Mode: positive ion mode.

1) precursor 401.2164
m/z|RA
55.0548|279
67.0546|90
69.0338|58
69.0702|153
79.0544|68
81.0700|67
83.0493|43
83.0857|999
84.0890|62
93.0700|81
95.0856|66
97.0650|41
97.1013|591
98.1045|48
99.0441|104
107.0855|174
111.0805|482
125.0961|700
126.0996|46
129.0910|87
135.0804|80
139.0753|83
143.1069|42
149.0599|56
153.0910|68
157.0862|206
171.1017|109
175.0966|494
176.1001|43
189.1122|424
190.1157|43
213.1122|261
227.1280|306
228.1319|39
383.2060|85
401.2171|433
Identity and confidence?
Tentative composition C20H33O8+. Confidence 0.70. Eluted at 2.9 min.
Peak assignments: m/z 401.2171 C20H33O8+ precursor | m/z 383.2060 C20H31O7+ (loss of H2O) | m/z 227.1280 C12H19O4+ (loss of C8H14O4) | m/z 213.1122 C11H17O4+ (loss of C9H16O4) | m/z 189.1122 C9H17O4+ | m/z 175.0966 C8H15O4+ | m/z 171.1017 C9H15O3+ | m/z 157.0862 C8H13O3+ | m/z 153.0910 C9H13O2+ | m/z 149.0599 C9H9O2+ | m/z 143.1069 C8H15O2+ | m/z 139.0753 C8H11O2+ | m/z 135.0804 C9H11O+ | m/z 129.0910 C7H13O2+ | m/z 125.0961 C8H13O+ | m/z 111.0805 C7H11O+ | m/z 107.0855 C8H11+ | m/z 99.0441 C5H7O2+ | m/z 97.1013 C7H13+ | m/z 97.0650 C6H9O+ | m/z 95.0856 C7H11+ | m/z 93.0700 C7H9+ | m/z 83.0857 C6H11+ | m/z 83.0493 C5H7O+ | m/z 81.0700 C6H9+ | m/z 79.0544 C6H7+ | m/z 69.0702 C5H9+ | m/z 69.0338 C4H5O+ | m/z 67.0546 C5H7+ | m/z 55.0548 C4H7+

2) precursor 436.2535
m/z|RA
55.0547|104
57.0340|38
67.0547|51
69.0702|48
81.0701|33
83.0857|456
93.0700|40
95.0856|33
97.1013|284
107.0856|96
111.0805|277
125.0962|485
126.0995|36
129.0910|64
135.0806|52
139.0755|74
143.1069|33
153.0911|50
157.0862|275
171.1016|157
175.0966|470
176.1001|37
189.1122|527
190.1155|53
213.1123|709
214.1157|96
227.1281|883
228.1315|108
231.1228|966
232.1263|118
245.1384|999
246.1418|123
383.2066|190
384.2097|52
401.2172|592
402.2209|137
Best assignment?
Tentative composition C20H38NO9+. Eluted at 2.9 min.
Peak assignments: m/z 401.2172 C20H33O8+ (loss of H2O + NH3) | m/z 383.2066 C20H31O7+ (loss of 2 H2O + NH3) | m/z 245.1384 C12H21O5+ (loss of C8H17NO4) | m/z 231.1228 C11H19O5+ | m/z 227.1281 C12H19O4+ | m/z 213.1123 C11H17O4+ | m/z 189.1122 C9H17O4+ | m/z 175.0966 C8H15O4+ | m/z 171.1016 C9H15O3+ | m/z 157.0862 C8H13O3+ | m/z 153.0911 C9H13O2+ | m/z 139.0755 C8H11O2+ | m/z 135.0806 C9H11O+ | m/z 129.0910 C7H13O2+ | m/z 125.0962 C8H13O+ | m/z 111.0805 C7H11O+ | m/z 107.0856 C8H11+ | m/z 97.1013 C7H13+ | m/z 93.0700 C7H9+ | m/z 83.0857 C6H11+ | m/z 69.0702 C5H9+ | m/z 67.0547 C5H7+ | m/z 55.0547 C4H7+

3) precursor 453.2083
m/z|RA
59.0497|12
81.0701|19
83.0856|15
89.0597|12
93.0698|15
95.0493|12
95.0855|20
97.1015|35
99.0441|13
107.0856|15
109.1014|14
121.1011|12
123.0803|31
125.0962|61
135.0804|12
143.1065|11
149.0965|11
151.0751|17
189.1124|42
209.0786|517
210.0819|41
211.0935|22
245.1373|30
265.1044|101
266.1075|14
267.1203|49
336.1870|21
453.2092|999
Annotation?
Ion C21H34NaO9+, likely [M+Na]+ of C21H34O9; structure open. Confidence 0.89. Eluted at 2.9 min.
Peak assignments: m/z 453.2092 C21H34NaO9+ precursor | m/z 267.1203 C12H20NaO5+ (loss of C9H14O4) | m/z 265.1044 C12H18NaO5+ (loss of C9H16O4) | m/z 211.0935 C9H16NaO4+ | m/z 209.0786 C9H14NaO4+ | m/z 189.1124 C9H17O4+ | m/z 125.0962 C8H13O+ | m/z 123.0803 C8H11O+ | m/z 97.1015 C7H13+

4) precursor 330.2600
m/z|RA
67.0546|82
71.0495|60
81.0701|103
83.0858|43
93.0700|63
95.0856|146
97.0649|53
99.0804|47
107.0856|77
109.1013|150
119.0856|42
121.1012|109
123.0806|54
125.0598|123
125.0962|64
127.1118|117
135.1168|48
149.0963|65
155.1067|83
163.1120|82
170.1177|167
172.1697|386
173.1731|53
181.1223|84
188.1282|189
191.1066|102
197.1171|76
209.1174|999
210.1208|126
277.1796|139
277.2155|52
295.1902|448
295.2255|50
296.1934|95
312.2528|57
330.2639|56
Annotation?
By mass alone: 121.1012 C9H13+, 109.1013 C8H13+, 107.0856 C8H11+, 95.0856 C7H11+, 93.0700 C7H9+, 81.0701 C6H9+, 67.0546 C5H7+. Formula: undetermined. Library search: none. Eluted at 2.9 min.

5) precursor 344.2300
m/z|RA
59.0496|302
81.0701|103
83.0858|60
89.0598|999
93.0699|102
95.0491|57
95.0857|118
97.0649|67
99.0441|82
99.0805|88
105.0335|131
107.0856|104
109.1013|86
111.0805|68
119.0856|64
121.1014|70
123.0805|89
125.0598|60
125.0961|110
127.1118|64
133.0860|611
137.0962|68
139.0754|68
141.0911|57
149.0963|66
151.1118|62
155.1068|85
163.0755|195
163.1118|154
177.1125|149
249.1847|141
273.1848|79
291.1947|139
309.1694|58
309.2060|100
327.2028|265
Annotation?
Likely heptaethylene glycol, OCCOCCOCCOCCOCCOCCOCCO (C14H30O8, [M+NH4]+). This scan alone may not settle the call. Confidence 0.81. Eluted at 2.9 min.
Ranked candidates for C14H30O8 [M+NH4]+: 81% heptaethylene glycol, OCCOCCOCCOCCOCCOCCOCCO | 19% other
Peak assignments: m/z 327.2028 C14H31O8+ (loss of NH3) | m/z 177.1125 C8H17O4+ (loss of C6H17NO4) | m/z 163.1118 C11H15O+ (loss of C3H19NO7) | m/z 163.0755 C10H11O2+ (loss of C4H23NO6) | m/z 155.1068 C9H15O2+ (loss of C5H19NO6) | m/z 151.1118 C10H15O+ (loss of C4H19NO7) | m/z 149.0963 C10H13O+ (loss of C4H21NO7) | m/z 141.0911 C8H13O2+ | m/z 139.0754 C8H11O2+ | m/z 137.0962 C9H13O+ | m/z 133.0860 C6H13O3+ | m/z 127.1118 C8H15O+ | m/z 125.0961 C8H13O+ | m/z 125.0598 C7H9O2+ | m/z 123.0805 C8H11O+ | m/z 121.1014 C9H13+ | m/z 119.0856 C9H11+ | m/z 111.0805 C7H11O+ | m/z 109.1013 C8H13+ | m/z 107.0856 C8H11+ | m/z 105.0335 C7H5O+ | m/z 99.0805 C6H11O+ | m/z 99.0441 C5H7O2+ | m/z 97.0649 C6H9O+ | m/z 95.0857 C7H11+ | m/z 95.0491 C6H7O+ | m/z 93.0699 C7H9+ | m/z 89.0598 C4H9O2+ | m/z 83.0858 C6H11+ | m/z 81.0701 C6H9+ | m/z 59.0496 C3H7O+

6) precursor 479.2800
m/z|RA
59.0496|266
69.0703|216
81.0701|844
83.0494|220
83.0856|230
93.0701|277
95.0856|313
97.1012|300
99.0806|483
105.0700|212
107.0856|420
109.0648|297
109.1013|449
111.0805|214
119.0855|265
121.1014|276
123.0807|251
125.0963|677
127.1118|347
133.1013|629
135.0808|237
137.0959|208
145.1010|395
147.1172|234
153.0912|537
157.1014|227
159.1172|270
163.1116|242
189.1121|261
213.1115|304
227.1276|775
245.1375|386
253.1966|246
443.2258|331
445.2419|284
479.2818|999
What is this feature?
By mass alone: 159.1172 C12H15+, 157.1014 C12H13+, 147.1172 C11H15+, 145.1010 C11H13+, 133.1013 C10H13+, 121.1014 C9H13+, 119.0855 C9H11+, 109.1013 C8H13+, 107.0856 C8H11+, 105.0700 C8H9+, 97.1012 C7H13+, 95.0856 C7H11+, 93.0701 C7H9+, 83.0856 C6H11+, 81.0701 C6H9+, 69.0703 C5H9+, 59.0496 C3H7O+. Ranked ion formulas (unconfirmed): C30H39O5+ (score 0.37, explains 91%); C27H43O5S+ (score 0.13, explains 96%). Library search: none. Eluted at 2.9 min.

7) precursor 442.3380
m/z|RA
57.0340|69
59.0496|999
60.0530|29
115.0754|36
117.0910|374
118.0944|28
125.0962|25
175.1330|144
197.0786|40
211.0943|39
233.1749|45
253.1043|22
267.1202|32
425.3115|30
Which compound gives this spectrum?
Likely PPG (7), CC(O)COC(C)COC(C)COC(C)COC(C)COC(C)COC(C)CO (C21H44O8, [M+NH4]+). Confidence 0.85. Eluted at 2.9 min.
Ranked candidates for C21H44O8 [M+NH4]+: 85% PPG (7), CC(O)COC(C)COC(C)COC(C)COC(C)COC(C)COC(C)CO | 3% CC(O)COCC(C)OCC(C)OCC(C)OCC(C)OCC(C)OCC(C)O | 12% other
Peak assignments: m/z 233.1749 C12H25O4+ | m/z 175.1330 C9H19O3+ | m/z 117.0910 C6H13O2+ | m/z 59.0496 C3H7O+ | m/z 57.0340 C3H5O+

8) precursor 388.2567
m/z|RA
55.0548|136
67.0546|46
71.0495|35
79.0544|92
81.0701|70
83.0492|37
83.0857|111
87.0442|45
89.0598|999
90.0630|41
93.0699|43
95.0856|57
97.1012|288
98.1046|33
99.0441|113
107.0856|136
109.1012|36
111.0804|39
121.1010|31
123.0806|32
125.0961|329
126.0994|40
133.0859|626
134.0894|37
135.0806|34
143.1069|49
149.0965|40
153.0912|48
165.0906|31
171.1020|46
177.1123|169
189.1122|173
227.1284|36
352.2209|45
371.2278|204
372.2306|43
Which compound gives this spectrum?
Tentative composition C20H35N3NaO3+. Confidence 0.59. Eluted at 2.9 min.
Peak assignments: m/z 371.2278 C20H32N2NaO3+ (loss of NH3) | m/z 171.1020 C9H15O3+ | m/z 153.0912 C9H13O2+ | m/z 149.0965 C10H13O+ | m/z 143.1069 C8H15O2+ | m/z 125.0961 C8H13O+ | m/z 107.0856 C8H11+ | m/z 99.0441 C5H7O2+ | m/z 97.1012 C7H13+ | m/z 95.0856 C7H11+ | m/z 93.0699 C7H9+ | m/z 87.0442 C4H7O2+ | m/z 83.0857 C6H11+ | m/z 81.0701 C6H9+ | m/z 79.0544 C6H7+ | m/z 67.0546 C5H7+ | m/z 55.0548 C4H7+

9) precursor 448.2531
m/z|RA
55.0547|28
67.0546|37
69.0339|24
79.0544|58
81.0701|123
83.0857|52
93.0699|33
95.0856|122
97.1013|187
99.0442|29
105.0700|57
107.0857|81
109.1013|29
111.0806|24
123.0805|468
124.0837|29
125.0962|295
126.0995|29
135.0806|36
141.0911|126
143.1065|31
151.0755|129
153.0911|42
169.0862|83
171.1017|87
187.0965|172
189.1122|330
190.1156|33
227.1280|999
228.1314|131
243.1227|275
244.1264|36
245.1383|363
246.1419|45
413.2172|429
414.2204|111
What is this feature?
Tentative composition C21H38NO9+. Eluted at 2.9 min.
Peak assignments: m/z 413.2172 C21H33O8+ (loss of H2O + NH3) | m/z 245.1383 C12H21O5+ | m/z 243.1227 C12H19O5+ | m/z 227.1280 C12H19O4+ | m/z 189.1122 C9H17O4+ | m/z 187.0965 C9H15O4+ | m/z 171.1017 C9H15O3+ | m/z 169.0862 C9H13O3+ | m/z 153.0911 C9H13O2+ | m/z 151.0755 C9H11O2+ | m/z 141.0911 C8H13O2+ | m/z 125.0962 C8H13O+ | m/z 123.0805 C8H11O+ | m/z 107.0857 C8H11+ | m/z 105.0700 C8H9+ | m/z 97.1013 C7H13+ | m/z 95.0856 C7H11+ | m/z 83.0857 C6H11+ | m/z 81.0701 C6H9+ | m/z 79.0544 C6H7+

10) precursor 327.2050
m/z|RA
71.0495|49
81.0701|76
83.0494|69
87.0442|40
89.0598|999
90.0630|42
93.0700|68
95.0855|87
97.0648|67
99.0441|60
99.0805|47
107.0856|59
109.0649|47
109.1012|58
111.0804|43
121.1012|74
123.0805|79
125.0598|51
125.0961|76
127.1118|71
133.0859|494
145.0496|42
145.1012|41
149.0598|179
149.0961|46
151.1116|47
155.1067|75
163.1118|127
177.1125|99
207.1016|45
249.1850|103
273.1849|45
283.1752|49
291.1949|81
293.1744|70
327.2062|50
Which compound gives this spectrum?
By mass alone: 121.1012 C9H13+, 109.1012 C8H13+, 107.0856 C8H11+, 95.0855 C7H11+, 93.0700 C7H9+, 89.0598 C4H9O2+, 81.0701 C6H9+. Commonly read as 89.0598 (polyethylene glycol unit), though other structures fit. Formula: undetermined. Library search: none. Eluted at 2.9 min.

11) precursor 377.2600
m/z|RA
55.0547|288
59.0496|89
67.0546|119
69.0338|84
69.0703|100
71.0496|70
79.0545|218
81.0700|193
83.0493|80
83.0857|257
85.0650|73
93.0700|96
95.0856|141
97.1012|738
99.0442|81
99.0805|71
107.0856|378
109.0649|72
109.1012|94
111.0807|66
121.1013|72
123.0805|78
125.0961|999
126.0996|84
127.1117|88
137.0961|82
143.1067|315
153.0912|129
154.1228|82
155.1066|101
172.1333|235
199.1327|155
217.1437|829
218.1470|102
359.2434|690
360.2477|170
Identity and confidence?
By mass alone: 121.1013 C9H13+, 109.1012 C8H13+, 107.0856 C8H11+, 97.1012 C7H13+, 95.0856 C7H11+, 93.0700 C7H9+, 83.0857 C6H11+, 81.0700 C6H9+, 79.0545 C6H7+, 69.0703 C5H9+, 67.0546 C5H7+, 59.0496 C3H7O+, 55.0547 C4H7+. Formula: undetermined. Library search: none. Eluted at 2.9 min.

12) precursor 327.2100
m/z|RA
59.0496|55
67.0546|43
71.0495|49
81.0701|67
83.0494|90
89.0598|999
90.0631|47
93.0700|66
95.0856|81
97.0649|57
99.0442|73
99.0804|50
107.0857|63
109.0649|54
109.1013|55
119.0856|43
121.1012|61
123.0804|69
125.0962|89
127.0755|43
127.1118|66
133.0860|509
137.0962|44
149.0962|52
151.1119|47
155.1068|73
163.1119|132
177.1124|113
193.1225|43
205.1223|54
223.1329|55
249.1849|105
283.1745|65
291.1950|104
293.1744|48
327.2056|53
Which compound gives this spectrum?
By mass alone: 121.1012 C9H13+, 109.1013 C8H13+, 107.0857 C8H11+, 95.0856 C7H11+, 93.0700 C7H9+, 89.0598 C4H9O2+, 81.0701 C6H9+, 59.0496 C3H7O+. Commonly read as 89.0598 (polyethylene glycol unit), though other structures fit. Formula: undetermined. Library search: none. Eluted at 2.9 min.

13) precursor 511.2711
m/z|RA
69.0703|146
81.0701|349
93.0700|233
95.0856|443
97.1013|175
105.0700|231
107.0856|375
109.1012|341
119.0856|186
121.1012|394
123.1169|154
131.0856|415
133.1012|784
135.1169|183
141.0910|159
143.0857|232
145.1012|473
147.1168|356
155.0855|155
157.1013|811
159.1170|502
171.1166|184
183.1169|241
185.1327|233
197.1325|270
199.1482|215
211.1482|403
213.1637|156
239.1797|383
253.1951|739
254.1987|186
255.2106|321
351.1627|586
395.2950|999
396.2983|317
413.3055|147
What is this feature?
Ion C27H43O7S+, likely [M+H]+ of C27H42O7S; structure open. Confidence 0.75. Eluted at 2.9 min.
Peak assignments: m/z 413.3055 C27H41O3+ (loss of H2O4S) | m/z 395.2950 C24H43O2S+ (loss of C3O5) | m/z 351.1627 C19H27O4S+ (loss of C8H16O3) | m/z 255.2106 C19H27+ | m/z 253.1951 C19H25+ | m/z 239.1797 C18H23+ | m/z 213.1637 C16H21+ | m/z 211.1482 C16H19+ | m/z 199.1482 C15H19+ | m/z 197.1325 C15H17+ | m/z 185.1327 C14H17+ | m/z 183.1169 C14H15+ | m/z 171.1166 C13H15+ | m/z 159.1170 C12H15+ | m/z 157.1013 C12H13+ | m/z 155.0855 C12H11+ | m/z 147.1168 C11H15+ | m/z 145.1012 C11H13+ | m/z 143.0857 C11H11+ | m/z 141.0910 C8H13O2+ | m/z 135.1169 C10H15+ | m/z 133.1012 C10H13+ | m/z 131.0856 C10H11+ | m/z 123.1169 C9H15+ | m/z 121.1012 C9H13+ | m/z 119.0856 C9H11+ | m/z 109.1012 C8H13+ | m/z 107.0856 C8H11+ | m/z 105.0700 C8H9+ | m/z 97.1013 C7H13+ | m/z 95.0856 C7H11+ | m/z 93.0700 C7H9+ | m/z 81.0701 C6H9+ | m/z 69.0703 C5H9+

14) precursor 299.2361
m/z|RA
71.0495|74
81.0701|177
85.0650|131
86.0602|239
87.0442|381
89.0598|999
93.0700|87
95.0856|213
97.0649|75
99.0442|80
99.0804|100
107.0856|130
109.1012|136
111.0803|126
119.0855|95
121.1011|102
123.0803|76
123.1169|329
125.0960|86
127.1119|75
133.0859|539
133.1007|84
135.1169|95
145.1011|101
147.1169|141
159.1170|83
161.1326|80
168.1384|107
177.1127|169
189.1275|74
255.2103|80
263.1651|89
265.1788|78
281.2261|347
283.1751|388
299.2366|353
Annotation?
Composition C21H31O+; not identified further. This scan alone may not settle the call. Much of the strong signal is not assigned to this ion. Eluted at 2.9 min.

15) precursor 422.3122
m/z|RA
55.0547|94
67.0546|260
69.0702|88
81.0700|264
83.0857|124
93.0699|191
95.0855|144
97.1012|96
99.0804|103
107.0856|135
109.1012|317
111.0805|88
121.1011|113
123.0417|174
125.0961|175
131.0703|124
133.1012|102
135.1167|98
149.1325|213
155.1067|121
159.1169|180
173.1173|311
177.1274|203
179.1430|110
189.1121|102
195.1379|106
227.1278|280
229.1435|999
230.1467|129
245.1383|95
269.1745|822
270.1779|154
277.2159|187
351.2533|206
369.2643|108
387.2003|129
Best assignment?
Likely the lipid MG 18:1;O3 (C21H40O7, [M+NH4]+). Confidence 0.72. Eluted at 2.8 min.
Peak assignments: m/z 369.2643 C21H37O5+ (loss of 2 H2O + NH3) | m/z 351.2533 C21H35O4+ (loss of H9NO3) | m/z 277.2159 C18H29O2+ (loss of C3H15NO5) | m/z 229.1435 C12H21O4+ (loss of C9H23NO3) | m/z 227.1278 C12H19O4+ (loss of C9H25NO3) | m/z 195.1379 C12H19O2+ | m/z 189.1121 C9H17O4+ | m/z 179.1430 C12H19O+ | m/z 177.1274 C12H17O+ | m/z 173.1173 C9H17O3+ | m/z 159.1169 C12H15+ | m/z 155.1067 C9H15O2+ | m/z 149.1325 C11H17+ | m/z 135.1167 C10H15+ | m/z 133.1012 C10H13+ | m/z 131.0703 C6H11O3+ | m/z 125.0961 C8H13O+ | m/z 121.1011 C9H13+ | m/z 111.0805 C7H11O+ | m/z 109.1012 C8H13+ | m/z 107.0856 C8H11+ | m/z 99.0804 C6H11O+ | m/z 97.1012 C7H13+ | m/z 95.0855 C7H11+ | m/z 93.0699 C7H9+ | m/z 83.0857 C6H11+ | m/z 81.0700 C6H9+ | m/z 69.0702 C5H9+ | m/z 67.0546 C5H7+ | m/z 55.0547 C4H7+

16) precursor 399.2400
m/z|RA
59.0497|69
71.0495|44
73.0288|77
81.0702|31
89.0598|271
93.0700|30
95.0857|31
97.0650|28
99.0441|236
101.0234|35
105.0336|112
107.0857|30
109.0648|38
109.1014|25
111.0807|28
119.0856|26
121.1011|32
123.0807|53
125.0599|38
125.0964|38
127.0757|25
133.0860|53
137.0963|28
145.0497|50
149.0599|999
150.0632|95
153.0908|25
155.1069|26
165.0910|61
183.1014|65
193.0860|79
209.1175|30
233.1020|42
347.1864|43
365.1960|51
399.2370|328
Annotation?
Tentative composition C21H35O7+. Confidence 0.57. Eluted at 2.9 min.
Ranked candidates for C21H34O7 [M+H]+: 46% CCCCOCCOCCOCCOCCOCCOC(=O)c1ccccc1 | 54% other
Peak assignments: m/z 399.2370 C21H35O7+ precursor | m/z 365.1960 C20H29O6+ (loss of CH6O) | m/z 347.1864 C20H27O5+ (loss of CH8O2) | m/z 233.1020 C10H17O6+ (loss of C11H18O) | m/z 193.0860 C11H13O3+ | m/z 183.1014 C10H15O3+ | m/z 165.0910 C10H13O2+ | m/z 149.0599 C9H9O2+ | m/z 145.0497 C6H9O4+ | m/z 133.0860 C6H13O3+ | m/z 123.0807 C8H11O+ | m/z 105.0336 C7H5O+ | m/z 99.0441 C5H7O2+ | m/z 89.0598 C4H9O2+ | m/z 73.0288 C3H5O2+ | m/z 71.0495 C4H7O+ | m/z 59.0497 C3H7O+

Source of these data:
Sample origin: Homo sapiens
Mass spectrometer: Q Exactive
Method: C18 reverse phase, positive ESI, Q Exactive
Material: feces
Time: day 3
Extract: ethanol-water (9:1)
Repository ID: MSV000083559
